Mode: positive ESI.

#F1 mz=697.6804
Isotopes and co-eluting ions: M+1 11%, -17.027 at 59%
78.8717=24
83.0853=55 (C6H11+)
85.1009=30 (C6H13+)
87.0471=25
88.1118=52 (C5H14N+)
97.1010=100 (C7H13+)
111.1170=47 (C8H15+)
126.1360=37
139.1482=35 (C10H19+)
191.8574=26
-> Best ion formula, uncertain: C43H89N2O4+. Another ion of the same compound would help confirm this. Confidence 0.88. Retention 20.4 min. CE 30.

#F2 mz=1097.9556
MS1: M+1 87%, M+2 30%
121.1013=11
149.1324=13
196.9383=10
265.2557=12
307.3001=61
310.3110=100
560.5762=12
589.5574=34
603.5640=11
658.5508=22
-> Small ions: 149.1324 C11H17+, 121.1013 C9H13+. Retention 20.4 min. CE 30.

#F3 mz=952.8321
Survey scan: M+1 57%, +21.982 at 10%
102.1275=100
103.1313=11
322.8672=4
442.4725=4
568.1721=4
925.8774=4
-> Best ion formula, uncertain: C61H110NO6+. Confidence 0.74. Retention 20.4 min. CE 30.

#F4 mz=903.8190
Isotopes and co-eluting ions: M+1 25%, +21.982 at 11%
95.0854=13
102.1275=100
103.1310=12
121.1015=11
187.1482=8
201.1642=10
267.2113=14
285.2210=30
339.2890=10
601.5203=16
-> Best ion formula, uncertain: C57H108NO6+. What was isolated is the M+1 isotope of that ion. Confidence 0.89. Retention 20.4 min. CE 30.

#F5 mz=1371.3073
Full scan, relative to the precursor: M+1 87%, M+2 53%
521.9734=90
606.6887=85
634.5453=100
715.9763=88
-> Best ion formula, uncertain: C88H172NO8+. Another ion of the same compound would help confirm this. Much of the strong signal is not assigned to this ion. Retention 20.4 min. CE 30.

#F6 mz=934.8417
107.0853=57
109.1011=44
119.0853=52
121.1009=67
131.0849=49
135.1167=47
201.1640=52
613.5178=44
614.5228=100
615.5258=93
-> Small ions: 135.1167 C10H15+, 131.0849 C10H11+, 121.1009 C9H13+, 119.0853 C9H11+, 109.1011 C8H13+, 107.0853 C8H11+. The spectrum may be mixed. Retention 20.4 min. CE 30.

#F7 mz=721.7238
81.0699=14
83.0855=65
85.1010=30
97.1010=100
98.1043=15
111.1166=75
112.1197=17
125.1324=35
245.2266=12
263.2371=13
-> A weak lead: Cer 47:0;O3, C47H95NO4, [M+H-H2O]+. What was isolated is the M+1 isotope of that ion. Confidence 0.62. The spectrum may be mixed. Retention 20.4 min. CE 30.

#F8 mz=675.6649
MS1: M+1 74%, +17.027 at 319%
81.0697=51 (C6H9+)
83.0854=69 (C6H11+)
85.1009=20 (C6H13+)
95.0853=100 (C7H11+)
97.1010=64 (C7H13+)
109.1009=89 (C8H13+)
111.1164=36 (C8H15+)
123.1165=46 (C9H15+)
137.1322=28 (C10H17+)
151.1478=17 (C11H19+)
-> Best ion formula, uncertain: C45H87O3+. Another ion of the same compound would help confirm this. Confidence 0.66. Retention 20.4 min. CE 30.

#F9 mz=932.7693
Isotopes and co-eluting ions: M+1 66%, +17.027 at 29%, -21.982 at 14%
105.0696=41 (C8H9+)
107.0852=45 (C8H11+)
109.1009=43 (C8H13+)
117.0697=47 (C9H9+)
119.0853=43 (C9H11+)
121.1010=59 (C9H13+)
131.0852=54 (C10H11+)
201.1634=47 (C15H21+)
613.5178=59 (C40H69O4+)
614.5220=100
-> Ion formula C60H102NO6+; adduct and structure open. Class: Glycerolipids. Confidence 0.97. Retention 20.5 min. CE 30.

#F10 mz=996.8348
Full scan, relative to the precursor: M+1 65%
107.0851=8 (C8H11+)
109.1007=13 (C8H13+)
121.1008=17 (C9H13+)
135.1166=14 (C10H15+)
149.1331=6 (C11H17+)
307.2995=46 (C21H39O+)
310.3103=100 (C20H40NO+)
560.5743=19 (C38H74NO+)
589.5547=20 (C39H73O3+)
658.5538=32 (C38H77NO5P+)
-> Tentatively CCCCCCC=CCCCCCCCC(=O)OC(COCCCCCCCCCCC=CCCCCCCCC)COP(=O)(O)OCCNC(=O)CCCCCCCCCCCCCCCCC or a related isomer (C59H114NO8P, [M+H]+). Class: Glycerophospholipids. Confidence 0.51. Retention 20.5 min. CE 30.

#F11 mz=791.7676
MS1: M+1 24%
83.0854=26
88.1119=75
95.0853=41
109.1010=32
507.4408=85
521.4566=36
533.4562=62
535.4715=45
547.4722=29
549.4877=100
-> Small ions: 109.1010 C8H13+, 95.0853 C7H11+, 88.1119 C5H14N+, 83.0854 C6H11+. Retention 20.5 min. CE 30.

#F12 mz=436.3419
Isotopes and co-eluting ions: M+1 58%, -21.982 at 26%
88.1120=22
96.3082=14
149.0232=100 (C8H5O3+)
167.0333=34 (C8H7O4+)
169.4609=17
171.5646=18
199.3933=15
-> Ion formula C26H46NO4+; adduct and structure open. Class: Benzene and substituted derivatives. Confidence 0.99. Retention 20.5 min. CE 30.

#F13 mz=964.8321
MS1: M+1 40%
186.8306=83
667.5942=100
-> Best ion formula, uncertain: C62H110NO6+. This scan alone may not settle the call. Retention 20.5 min. CE 30.

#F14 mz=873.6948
95.0852=16 (C7H11+)
121.1015=9 (C9H13+)
549.4918=7
573.4841=8 (C35H66NaO4+)
574.4888=12
575.4926=17
600.5098=6 (C39H68O4+•)
603.5233=7
605.4513=9 (C38H62NaO4+)
873.6930=100 (C55H94NaO6+ precursor)
-> Best ion formula, uncertain: C55H94NaO6+. Another ion of the same compound would help confirm this. Confidence 0.65. The spectrum may be mixed. Retention 20.5 min. CE 30.

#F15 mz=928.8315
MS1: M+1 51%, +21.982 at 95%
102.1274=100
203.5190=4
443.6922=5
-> Best ion formula, uncertain: C59H110NO6+. Class: Glycerolipids. This scan alone may not settle the call. Confidence 0.83. Retention 20.5 min. CE 30.

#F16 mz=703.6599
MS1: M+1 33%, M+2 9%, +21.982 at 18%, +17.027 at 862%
81.0697=17 (C6H9+)
83.0854=65 (C6H11+)
85.1010=26 (C6H13+)
95.0855=17 (C7H11+)
97.1010=100 (C7H13+)
109.1008=12 (C8H13+)
111.1166=66 (C8H15+)
125.1323=21 (C9H17+)
245.2261=19 (C18H29+)
263.2376=17
-> Best ion formula, uncertain: C46H87O4+. Retention 20.5 min. CE 30.

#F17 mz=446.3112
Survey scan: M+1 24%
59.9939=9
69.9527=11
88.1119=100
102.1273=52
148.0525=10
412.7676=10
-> Ranked ion formulas (unconfirmed): C23H44NO7+, score 0.65. Under C23H44NO7+: main product ions: 102.1273 C6H16N+, 88.1119 C5H14N+. Retention 20.5 min. CE 30.

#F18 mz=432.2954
88.1119=100 (C5H14N+)
102.1276=41 (C6H16N+)
141.0498=8
159.0648=11 (C7H11O4+)
190.2114=8
304.0204=8
355.2864=12
-> Best ion formula, uncertain: C22H42NO7+. Confidence 0.72. The spectrum may be mixed. Retention 20.5 min. CE 30.
Ranked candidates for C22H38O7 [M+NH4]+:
  Ascorbyl palmitate, CCCCCCCCCCCCCCCC(=O)OCC(O)C1OC(=O)C(O)=C1O 0.14
  other 0.86

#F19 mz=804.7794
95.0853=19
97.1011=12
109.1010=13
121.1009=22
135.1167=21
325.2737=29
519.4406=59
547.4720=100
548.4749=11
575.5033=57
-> Small ions: 135.1167 C10H15+, 121.1009 C9H13+, 109.1010 C8H13+, 97.1011 C7H13+, 95.0853 C7H11+. The spectrum may be mixed. Retention 20.5 min. CE 30.

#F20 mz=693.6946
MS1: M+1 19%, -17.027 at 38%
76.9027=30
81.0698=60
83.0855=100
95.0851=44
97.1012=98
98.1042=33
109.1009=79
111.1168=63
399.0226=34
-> Best ion formula, uncertain: C45H90NO3+. What was isolated is the M+1 isotope of that ion. Confidence 0.81. Retention 20.5 min. CE 30.

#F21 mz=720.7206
81.0700=10 (C6H9+)
83.0854=61 (C6H11+)
85.1011=27 (C6H13+)
97.1010=100 (C7H13+)
109.1014=12 (C8H13+)
111.1166=69 (C8H15+)
125.1323=34 (C9H17+)
139.1482=11 (C10H19+)
245.2269=17 (C18H29+)
263.2378=17
-> Likely the lipid Cer 47:0;O3 (C47H95NO4, [M+H-H2O]+). This scan alone may not settle the call. Confidence 0.71. The spectrum may be mixed. Retention 20.5 min. CE 30.

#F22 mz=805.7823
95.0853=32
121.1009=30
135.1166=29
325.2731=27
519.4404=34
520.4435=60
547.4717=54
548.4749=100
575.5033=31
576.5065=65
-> Small ions: 135.1166 C10H15+, 121.1009 C9H13+, 95.0853 C7H11+. The spectrum may be mixed. Retention 20.5 min. CE 30.

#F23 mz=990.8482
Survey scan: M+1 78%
335.9927=86
628.6003=100 (C42H78NO2+)
-> Best ion formula, uncertain: C64H112NO6+. This scan alone may not settle the call. Confidence 0.70. Retention 20.5 min. CE 30.

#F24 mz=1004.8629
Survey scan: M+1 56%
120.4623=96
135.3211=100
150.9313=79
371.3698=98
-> Best ion formula, uncertain: C65H114NO6+. This scan alone may not settle the call. Much of the strong signal is not assigned to this ion. Retention 20.5 min. CE 30.

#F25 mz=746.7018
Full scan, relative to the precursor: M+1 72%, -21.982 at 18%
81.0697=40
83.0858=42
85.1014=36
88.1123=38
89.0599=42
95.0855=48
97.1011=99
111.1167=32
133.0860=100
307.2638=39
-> Small ions: 133.0860 C6H13O3+, 111.1167 C8H15+, 97.1011 C7H13+, 95.0855 C7H11+, 89.0599 C4H9O2+, 88.1123 C5H14N+, 85.1014 C6H13+, 83.0858 C6H11+, 81.0697 C6H9+. Retention 20.5 min. CE 30.

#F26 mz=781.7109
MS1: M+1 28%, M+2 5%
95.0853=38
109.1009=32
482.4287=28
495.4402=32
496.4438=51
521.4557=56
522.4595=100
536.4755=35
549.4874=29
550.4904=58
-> Ion formula C48H94NO6+; adduct and structure open. What was isolated is the M+1 isotope of that ion. Retention 20.5 min. CE 30.

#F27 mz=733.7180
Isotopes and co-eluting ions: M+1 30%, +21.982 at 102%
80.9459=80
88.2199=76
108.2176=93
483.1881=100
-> Best ion formula, uncertain: C47H93N2O3+. Another ion of the same compound would help confirm this. Much of the strong signal is not assigned to this ion. Retention 20.5 min. CE 30.

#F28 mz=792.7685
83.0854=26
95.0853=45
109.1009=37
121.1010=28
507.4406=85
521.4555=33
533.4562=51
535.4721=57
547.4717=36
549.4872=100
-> Small ions: 121.1010 C9H13+, 109.1009 C8H13+, 95.0853 C7H11+, 83.0854 C6H11+. The spectrum may be mixed. Retention 20.5 min. CE 30.

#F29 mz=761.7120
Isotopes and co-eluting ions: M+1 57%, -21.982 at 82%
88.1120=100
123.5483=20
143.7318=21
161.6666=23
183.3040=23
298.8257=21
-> Best ion formula, uncertain: C48H93N2O4+. Another ion of the same compound would help confirm this. Much of the strong signal is not assigned to this ion. Retention 20.5 min. CE 30.

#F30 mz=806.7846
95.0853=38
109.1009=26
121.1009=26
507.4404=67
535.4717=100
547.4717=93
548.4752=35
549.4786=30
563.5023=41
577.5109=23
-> Small ions: 121.1009 C9H13+, 109.1009 C8H13+, 95.0853 C7H11+. The spectrum may be mixed. Retention 20.5 min. CE 30.

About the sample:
Source: Caenorhabditis elegans
Instrument: Thermo Orbitrap ID-X Tribrid
Medium: NGM plates with OP50, 51 mM NaCl
Material: whole worms (day 1 adults)
Method: positive mode lipidomics, C18
Genotype: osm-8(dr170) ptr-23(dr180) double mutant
Time: day 1 adult
This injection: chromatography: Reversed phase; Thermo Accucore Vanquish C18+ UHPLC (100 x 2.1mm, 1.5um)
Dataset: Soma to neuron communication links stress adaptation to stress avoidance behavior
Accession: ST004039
